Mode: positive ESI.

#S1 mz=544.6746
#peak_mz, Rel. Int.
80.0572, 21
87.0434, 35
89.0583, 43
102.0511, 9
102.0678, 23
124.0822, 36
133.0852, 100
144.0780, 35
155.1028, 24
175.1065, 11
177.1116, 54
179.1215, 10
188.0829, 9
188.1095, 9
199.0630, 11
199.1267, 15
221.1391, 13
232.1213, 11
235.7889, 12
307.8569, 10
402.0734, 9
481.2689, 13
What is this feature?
Low-mass fragments fit 87.0434 C4H7O2+. Elutes at 244 s.

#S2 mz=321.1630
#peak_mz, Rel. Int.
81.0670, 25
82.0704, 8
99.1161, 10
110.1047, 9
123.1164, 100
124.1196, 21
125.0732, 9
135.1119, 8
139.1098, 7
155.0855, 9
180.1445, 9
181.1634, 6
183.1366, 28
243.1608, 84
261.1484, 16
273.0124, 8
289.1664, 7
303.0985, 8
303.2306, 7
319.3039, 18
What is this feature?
Low-mass fragments fit 155.0855 C12H11+, 135.1119 C5H15N2O2+, 123.1164 C9H15+, 99.1161 C7H15+. Formula candidates: C17H25N2O2S+ 0.10. Elutes at 302 s.

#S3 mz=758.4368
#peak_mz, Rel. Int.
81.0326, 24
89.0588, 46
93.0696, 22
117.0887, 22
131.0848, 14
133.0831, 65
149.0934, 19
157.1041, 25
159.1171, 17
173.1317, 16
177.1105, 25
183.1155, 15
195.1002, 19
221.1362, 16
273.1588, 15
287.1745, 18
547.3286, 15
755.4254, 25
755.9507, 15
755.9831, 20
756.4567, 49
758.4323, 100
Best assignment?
Low-mass fragments fit 173.1317 C13H17+, 159.1171 C12H15+, 131.0848 C10H11+, 93.0696 C7H9+, 89.0588 C4H9O2+. Commonly read as 89.0588 (polyethylene glycol unit), though other structures fit. Elutes at 228 s.

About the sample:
Source: Homo sapiens
Acquired on: maXis
Study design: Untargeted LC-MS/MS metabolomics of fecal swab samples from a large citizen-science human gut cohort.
Material: feces
Clinical group: healthy
Extract: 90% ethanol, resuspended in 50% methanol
Study: AmericanGut3K dataset
Tags: Fecal
